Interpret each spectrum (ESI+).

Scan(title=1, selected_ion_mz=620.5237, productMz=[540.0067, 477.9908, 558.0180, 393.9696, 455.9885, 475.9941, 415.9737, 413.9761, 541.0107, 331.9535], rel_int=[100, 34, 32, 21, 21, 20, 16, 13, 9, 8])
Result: Tentative composition C38H70NO5+. Some main peaks are unassigned, so the spectrum may be mixed. Observed at 9.0 min.

Scan(title=2, selected_ion_mz=646.4291, productMz=[646.4272, 234.1485, 586.4066, 280.1537, 534.3039, 474.2827, 262.1419, 207.1390, 362.1584, 587.4084], rel_int=[100, 34, 29, 29, 25, 18, 18, 12, 9, 8], assignment=["C35H61NNaO8+ precursor", "C14H20NO2+", "C33H57NNaO6+", "C15H22NO4+", "C27H45NNaO8+", "C25H41NNaO6+", "C13H21NNaO3+", "", "C17H25NNaO6+", ""])
Result: Tentative composition C35H61NNaO8+. This scan alone may not settle the call. Observed at 8.3 min.

Scan(title=3, selected_ion_mz=887.5671, productMz=[591.2585, 609.2686, 592.2621, 610.2730, 608.2617, 887.5662, 531.2393, 559.2324, 549.2488, 593.2654], rel_int=[100, 48, 41, 18, 15, 15, 13, 10, 9, 8], assignment=["C35H35N4O5+", "C35H37N4O6+", "", "", "C35H36N4O6+•", "C55H75N4O6+ precursor", "C33H31N4O3+", "C34H31N4O4+", "C33H33N4O4+", ""])
Result: Tentative composition C55H75N4O6+. Another ion of the same compound would help confirm this. Observed at 8.4 min.

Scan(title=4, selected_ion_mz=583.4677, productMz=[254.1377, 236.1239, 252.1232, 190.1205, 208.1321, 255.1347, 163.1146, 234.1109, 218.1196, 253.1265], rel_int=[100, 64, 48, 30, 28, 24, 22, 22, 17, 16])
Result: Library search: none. No formula scored well. Observed at 8.3 min.

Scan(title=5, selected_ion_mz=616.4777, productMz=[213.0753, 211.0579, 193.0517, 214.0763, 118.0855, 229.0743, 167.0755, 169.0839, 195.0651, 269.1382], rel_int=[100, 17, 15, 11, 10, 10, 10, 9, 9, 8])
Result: Reads as siloxane background ion. This scan alone may not settle the call. Observed at 8.7 min.

Scan(title=6, selected_ion_mz=903.5615, productMz=[625.2645, 903.5635, 538.2550, 565.2435, 626.2673, 537.2514, 581.2751, 566.2455, 885.5501, 607.2485], rel_int=[100, 60, 43, 43, 33, 30, 17, 17, 16, 15], assignment=["C35H37N4O7+", "", "C29H36N3O7+", "C33H33N4O5+", "", "C32H33N4O4+", "C34H37N4O5+", "", "C55H73N4O6+", ""])
Result: Tentative composition C55H75N4O7+. This scan alone may not settle the call. Observed at 7.8 min.
Possible structures for C55H74N4O7 [M+H]+ (probability): 0.10 C=Cc1c(C)c2cc3nc(c4c5nc(cc6[nH]c(cc1[nH]2)c(C)c6CC)C(C)=C5C(=O)OC4(O)C(=O)OC)C(CCC(=O)OCC=C(C)CCCC(C)CCCC(C)CCCC(C)C)C3C | 0.05 C=Cc1c(C)c2cc3nc(c4c5nc(cc6[nH]c(cc1[nH]2)c(C)c6CC)C(C)=C5C1(O)OOC41C(=O)OC)C(CCC(=O)OCC=C(C)CCCC(C)CCCC(C)CCCC(C)C)C3C | 0.85 not listed

Scan(title=7, selected_ion_mz=646.4286, productMz=[646.4285, 586.4080, 280.1533, 474.2809, 587.4114, 262.1432, 234.1487, 534.3042, 414.2614, 216.1390], rel_int=[100, 30, 26, 19, 13, 12, 10, 9, 7, 7], assignment=["C35H61NNaO8+ precursor", "C33H57NNaO6+", "C15H22NO4+", "C25H41NNaO6+", "", "C15H20NO3+", "C14H20NO2+", "C27H45NNaO8+", "C23H37NNaO4+", "C14H18NO+"])
Result: Tentative composition C35H61NNaO8+. Observed at 8.3 min.

Scan(title=8, selected_ion_mz=606.4357, productMz=[276.1591, 322.1644, 258.1487, 336.1802, 217.1224, 606.4337, 434.2899, 235.1320, 277.1621, 190.1232], rel_int=[100, 61, 60, 43, 35, 33, 31, 31, 16, 14], assignment=["C16H22NO3+", "C17H24NO5+", "C16H20NO2+", "C18H26NO5+", "C14H17O2+", "C35H60NO7+ precursor", "C25H40NO5+", "C14H19O3+", "", "C12H16NO+"])
Result: Tentative composition C35H60NO7+. This scan alone may not settle the call. Observed at 8.5 min.

Scan(title=9, selected_ion_mz=560.3921, productMz=[560.3913, 448.2683, 236.1288, 500.3723, 388.2466, 254.1394, 190.1228, 216.1000, 449.2700, 501.3736], rel_int=[100, 24, 22, 20, 18, 11, 8, 7, 7, 6], assignment=["", "C23H39NNaO6+", "C13H18NO3+", "", "C21H35NNaO4+", "C13H20NO4+", "C12H16NO+", "C11H15NNaO2+", "", ""])
Result: Ion C31H55NNaO6+, likely [M+Na]+ of C31H55NO6; structure open. Observed at 8.4 min.

Scan(title=10, selected_ion_mz=706.5709, productMz=[345.1830, 273.1982, 306.1367, 363.1953, 317.1888, 184.0732, 346.1828, 181.1162, 260.1274, 706.5699], rel_int=[100, 33, 26, 24, 21, 21, 20, 16, 15, 12], assignment=["", "", "", "", "", "C5H15NO4P+", "", "", "", "C39H81NO7P+ precursor"])
Result: Ion C39H81NO7P+, likely [M+H]+ of C39H80NO7P; structure open. Class: Glycerophospholipids. This scan alone may not settle the call. Observed at 8.9 min.

Scan(title=11, selected_ion_mz=560.3918, productMz=[560.3901, 448.2656, 236.1278, 177.0877, 336.1434, 181.1218, 197.0806, 449.2642, 521.3530, 276.1200], rel_int=[100, 36, 24, 13, 11, 11, 9, 9, 8, 7], assignment=["C31H55NNaO6+ precursor", "C23H39NNaO6+", "C13H18NO3+", "C9H14NaO2+", "", "C11H17O2+", "C10H13O4+", "", "", "C13H19NNaO4+"])
Result: Ion C31H55NNaO6+, likely [M+Na]+ of C31H55NO6; structure open. This scan alone may not settle the call. Observed at 8.3 min.

Scan(title=12, selected_ion_mz=606.4362, productMz=[276.1598, 258.1488, 322.1664, 336.1810, 434.2898, 217.1218, 235.1321, 190.1212, 606.4401, 277.1620], rel_int=[100, 63, 52, 44, 36, 35, 32, 17, 17, 16], assignment=["C16H22NO3+", "C16H20NO2+", "", "C18H26NO5+", "C25H40NO5+", "C14H17O2+", "C14H19O3+", "", "C35H60NO7+ precursor", ""])
Result: Tentative composition C35H60NO7+. This scan alone may not settle the call. Observed at 8.6 min.

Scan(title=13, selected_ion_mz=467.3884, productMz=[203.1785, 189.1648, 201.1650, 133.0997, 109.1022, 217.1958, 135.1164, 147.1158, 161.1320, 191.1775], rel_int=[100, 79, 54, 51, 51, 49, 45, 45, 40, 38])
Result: Composition C32H51O2+; not identified further. This scan alone may not settle the call. Observed at 9.0 min.

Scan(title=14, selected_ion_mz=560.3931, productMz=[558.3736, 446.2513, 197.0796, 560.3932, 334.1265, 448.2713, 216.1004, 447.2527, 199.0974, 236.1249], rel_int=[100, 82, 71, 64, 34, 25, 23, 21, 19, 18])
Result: Tentative composition C31H55NNaO6+. This scan alone may not settle the call. Observed at 8.3 min.

Scan(title=15, selected_ion_mz=607.2548, productMz=[607.2560, 547.2339, 548.2394, 575.2264, 549.2420, 323.1434, 223.0943, 544.3813, 579.2541, 435.1778], rel_int=[100, 57, 25, 19, 12, 11, 9, 9, 8, 8], assignment=["C35H35N4O6+ precursor", "C33H31N4O4+", "", "C34H31N4O5+", "", "C24H19O+", "C10H13N3O3+•", "", "", ""])
Result: Tentative composition C35H35N4O6+. Observed at 7.9 min.

Scan(title=16, selected_ion_mz=607.2550, productMz=[607.2561, 547.2325, 548.2379, 563.2662, 575.2307, 505.2246, 579.2593, 501.2339, 504.2136, 521.2538], rel_int=[100, 39, 17, 10, 8, 7, 7, 4, 4, 4], assignment=["C35H35N4O6+ precursor", "C33H31N4O4+", "", "C34H35N4O4+", "C34H31N4O5+", "C31H29N4O3+", "C34H35N4O5+", "", "C28H30N3O6+", "C32H33N4O3+"])
Result: Tentative composition C35H35N4O6+. Observed at 8.0 min.

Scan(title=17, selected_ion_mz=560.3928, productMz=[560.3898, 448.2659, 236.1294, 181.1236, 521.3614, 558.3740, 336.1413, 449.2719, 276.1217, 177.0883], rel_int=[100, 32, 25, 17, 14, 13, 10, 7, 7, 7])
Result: Tentative composition C31H55NNaO6+. This scan alone may not settle the call. Observed at 8.3 min.

Scan(title=18, selected_ion_mz=939.5942, productMz=[939.5946, 528.3040, 472.2385, 415.1736, 471.2376, 527.3012, 416.1790, 582.2411, 219.1742, 638.3035], rel_int=[100, 8, 7, 7, 7, 5, 5, 3, 3, 2], assignment=["C56H84NaO10+ precursor", "C29H45NaO7+•", "", "", "C27H35O7+", "C31H43O7+", "C21H29NaO7+•", "C30H39NaO10+•", "C15H23O+", "C34H47NaO10+•"])
Result: Tentative composition C56H84NaO10+. Observed at 8.7 min.
Possible structures for C56H84O10 [M+Na]+ (probability): 0.38 CC(C)(C)c1cc(CCC(=O)OCC(CO)(COC(=O)CCc2cc(C(C)(C)C)c(O)c(C(C)(C)C)c2)COC(=O)CCc2cc(C(C)(C)C)c(O)c(C(C)(C)C)c2)cc(C(C)(C)C)c1O | 0.62 not listed

Scan(title=19, selected_ion_mz=887.5670, productMz=[591.2600, 609.2705, 592.2642, 610.2739, 608.2643, 887.5682, 531.2388, 549.2485, 559.2335, 593.2669], rel_int=[100, 47, 37, 16, 15, 15, 12, 10, 10, 8], assignment=["C35H35N4O5+", "C35H37N4O6+", "", "", "C35H36N4O6+•", "C55H75N4O6+ precursor", "C33H31N4O3+", "C33H33N4O4+", "C34H31N4O4+", ""])
Result: Tentative composition C55H75N4O6+. Another ion of the same compound would help confirm this. Observed at 8.5 min.

Scan(title=20, selected_ion_mz=903.5616, productMz=[625.2655, 903.5604, 565.2461, 538.2550, 626.2667, 537.2513, 566.2510, 503.2431, 607.2582, 885.5450], rel_int=[100, 47, 40, 40, 30, 22, 18, 17, 15, 14], assignment=["C35H37N4O7+", "C55H75N4O7+ precursor", "C33H33N4O5+", "C29H36N3O7+", "", "C32H33N4O4+", "", "", "C37H37NO7+•", ""])
Result: Tentative composition C55H75N4O7+. This scan alone may not settle the call. Observed at 7.8 min.
Possible structures for C55H74N4O7 [M+H]+ (probability): 0.10 C=Cc1c(C)c2cc3nc(c4c5nc(cc6[nH]c(cc1[nH]2)c(C)c6CC)C(C)=C5C(=O)OC4(O)C(=O)OC)C(CCC(=O)OCC=C(C)CCCC(C)CCCC(C)CCCC(C)C)C3C | 0.05 C=Cc1c(C)c2cc3nc(c4c5nc(cc6[nH]c(cc1[nH]2)c(C)c6CC)C(C)=C5C1(O)OOC41C(=O)OC)C(CCC(=O)OCC=C(C)CCCC(C)CCCC(C)CCCC(C)C)C3C | 0.85 not listed

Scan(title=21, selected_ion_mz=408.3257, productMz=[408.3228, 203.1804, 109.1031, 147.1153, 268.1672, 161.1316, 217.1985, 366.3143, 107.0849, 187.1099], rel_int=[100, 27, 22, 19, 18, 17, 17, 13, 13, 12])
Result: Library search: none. No formula scored well. Precursor loses C2H2O to 366.3143. Fragments with one fitting formula: 161.1316 C12H17+, 107.0849 C8H11+. Observed at 8.9 min.

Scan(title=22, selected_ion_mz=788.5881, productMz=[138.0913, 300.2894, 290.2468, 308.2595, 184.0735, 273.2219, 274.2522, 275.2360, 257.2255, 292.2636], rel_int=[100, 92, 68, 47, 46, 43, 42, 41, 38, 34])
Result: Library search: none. No formula scored well. Fragments with one fitting formula: 138.0913 C8H12NO+. Observed at 8.4 min.

Scan(title=23, selected_ion_mz=706.5724, productMz=[345.1813, 306.1357, 336.1443, 184.0750, 346.1802, 244.1342, 317.1853, 316.1241, 290.1354, 273.1909], rel_int=[100, 29, 25, 21, 18, 18, 18, 17, 14, 14], assignment=["C17H30O5P+", "", "", "C12H10NO+", "", "C15H18NO2+", "", "", "C9H25NO7P+", ""])
Result: Ion C39H81NO7P+, likely [M+H]+ of C39H80NO7P; structure open. Class: Glycerophospholipids. This scan alone may not settle the call. Observed at 8.9 min.

Scan(title=24, selected_ion_mz=427.3570, productMz=[427.3572, 409.3469, 175.1113, 271.2072, 410.3517, 253.1965, 159.1156, 133.1008, 199.1488, 149.1327], rel_int=[100, 21, 9, 8, 7, 6, 6, 4, 4, 4], assignment=["C29H47O2+ precursor", "C29H45O+", "C12H15O+", "", "", "", "", "C10H13+", "C15H19+", "C11H17+"])
Result: Composition C29H47O2+; not identified further. This scan alone may not settle the call. Observed at 8.5 min.
Possible structures for C29H46O2 [M+H]+ (probability): 0.13 CC(C)=CCCC(C)C1CC(O)C2C3CC=C4C(C)(CCC(O)C45CC5)C3CCC12C | 0.07 7-Oxostigmasterol, CCC(C=CC(C)C1CCC2C3C(=O)C=C4CC(O)CCC4(C)C3CCC12C)C(C)C | 0.06 CC(C)=CCCC(C)C1C(O)CC2C3CC=C4C(C)(CCC(O)C45CC5)C3CCC21C | 0.04 24-vinyloxy-cholest-5,23Z-dien-3beta-ol, C=COC(=CCC(C)C1CCC2C3CC=C4CC(O)CCC4(C)C3CCC12C)C(C)C | 0.04 CC(C)C(=O)CCC(C)C1CCC2C3CC=C4C(C)(CCC(O)C45CC5)C3CCC12C | 0.66 not listed

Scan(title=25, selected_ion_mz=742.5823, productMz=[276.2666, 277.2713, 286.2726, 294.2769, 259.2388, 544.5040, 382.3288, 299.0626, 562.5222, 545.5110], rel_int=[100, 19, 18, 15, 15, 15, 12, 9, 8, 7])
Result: Tentative composition C42H80NO9+. This scan alone may not settle the call. Observed at 9.0 min.

Scan(title=26, selected_ion_mz=646.4286, productMz=[646.4284, 586.4046, 280.1547, 474.2825, 262.1435, 216.1384, 234.1463, 534.3053, 587.4085, 414.2612], rel_int=[100, 35, 34, 21, 17, 16, 15, 13, 13, 11], assignment=["C35H61NNaO8+ precursor", "C33H57NNaO6+", "C15H22NO4+", "C25H41NNaO6+", "C15H20NO3+", "C14H18NO+", "C12H21NNaO2+", "C27H45NNaO8+", "", "C23H37NNaO4+"])
Result: Tentative composition C35H61NNaO8+. Observed at 8.4 min.

Scan(title=27, selected_ion_mz=366.3712, productMz=[284.2945, 366.3746, 285.2981], rel_int=[100, 20, 19], assignment=["C18H38NO+", "C24H48NO+ precursor", ""])
Result: [M+H]+ of C24H47NO; a weak lead is N-cyclohexyloctadecanamide, CCCCCCCCCCCCCCCCCC(=O)NC1CCCCC1 or something close to it. Observed at 8.8 min.
Possible structures for C24H47NO [M+H]+ (probability): 0.65 N-cyclohexyloctadecanamide, CCCCCCCCCCCCCCCCCC(=O)NC1CCCCC1 | 0.35 not listed

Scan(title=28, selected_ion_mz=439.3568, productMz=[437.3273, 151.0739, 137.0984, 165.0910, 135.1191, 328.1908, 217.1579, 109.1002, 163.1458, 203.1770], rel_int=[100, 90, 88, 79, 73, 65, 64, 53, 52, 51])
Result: Composition C30H47O2+; not identified further. This scan alone may not settle the call. Observed at 8.1 min.

Scan(title=29, selected_ion_mz=602.4395, productMz=[602.4385, 490.3118, 491.3143, 378.1840, 600.4236, 488.3051, 379.1937, 546.3800, 376.1697, 492.3300], rel_int=[100, 31, 9, 7, 6, 4, 3, 2, 2, 2], assignment=["C34H61NNaO6+ precursor", "C26H45NNaO6+", "", "", "", "", "", "", "", ""])
Result: Tentative composition C34H61NNaO6+. This scan alone may not settle the call. Observed at 8.9 min.

Scan(title=30, selected_ion_mz=724.5839, productMz=[391.2590, 521.3934, 679.5247, 279.1348, 392.2618, 409.2697, 595.4689, 522.3974, 465.3293, 483.3438], rel_int=[100, 37, 27, 25, 23, 20, 15, 12, 11, 9], assignment=["C20H40O5P+", "C28H58O6P+", "C37H76O8P+", "C12H24O5P+", "", "C20H42O6P+", "C32H68O7P+", "", "", "C24H52O7P+"])
Result: Tentative composition C39H83NO8P+. Another ion of the same compound would help confirm this. Observed at 9.0 min.

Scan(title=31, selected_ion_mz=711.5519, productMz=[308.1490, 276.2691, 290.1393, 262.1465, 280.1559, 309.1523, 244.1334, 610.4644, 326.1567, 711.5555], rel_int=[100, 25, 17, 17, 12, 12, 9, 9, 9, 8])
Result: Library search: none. Formula candidates: C40H75N2O8+, score 0.25. Observed at 8.8 min.

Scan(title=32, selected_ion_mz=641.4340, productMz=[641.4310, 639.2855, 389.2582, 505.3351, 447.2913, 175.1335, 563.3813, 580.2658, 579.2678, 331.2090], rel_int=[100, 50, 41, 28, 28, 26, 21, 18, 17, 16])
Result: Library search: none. No formula scored well. Observed at 7.9 min.

Scan(title=33, selected_ion_mz=593.4030, productMz=[593.4008, 213.0764, 591.3828, 481.2798, 533.3770, 195.0647, 479.2630, 421.2593, 294.1360, 211.0579], rel_int=[100, 55, 25, 22, 12, 12, 11, 10, 7, 7], assignment=["C32H58NaO8+ precursor", "C10H13O5+", "", "", "", "C10H11O4+", "C24H40NaO8+", "", "", "C8H12NaO5+"])
Result: Ion C32H58NaO8+, likely [M+Na]+ of C32H58O8; structure open. This scan alone may not settle the call. Observed at 8.7 min.
Possible structures for C32H58O8 [M+Na]+ (probability): 0.24 tris(2-ethylhexyl) 2-acetyloxypropane-1,2,3-tricarboxylate, CCCCC(CC)COC(=O)CC(CC(=O)OCC(CC)CCCC)(OC(C)=O)C(=O)OCC(CC)CCCC | 0.06 CC(=O)OC(CC(=O)OCCCCCC(C)C)(CC(=O)OCCCCCC(C)C)C(=O)OCCCCCC(C)C | 0.70 not listed

Scan(title=34, selected_ion_mz=606.4359, productMz=[322.1646, 276.1589, 304.1536, 434.2889, 323.1676, 277.1626, 546.4132, 435.2952, 217.1229, 258.1501], rel_int=[100, 39, 25, 24, 21, 7, 7, 6, 6, 5], assignment=["C17H24NO5+", "C16H22NO3+", "C17H22NO4+", "C25H40NO5+", "", "", "C33H56NO5+", "", "C14H17O2+", ""])
Result: Tentative composition C35H60NO7+. This scan alone may not settle the call. Observed at 8.6 min.

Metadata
Organism or sample type: Atta texana
Instrument: maXis
Material: fungus garden
Method: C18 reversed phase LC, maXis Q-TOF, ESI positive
Extract: dichloromethane-methanol (2:1)
Setting: fungus garden layer C
Title: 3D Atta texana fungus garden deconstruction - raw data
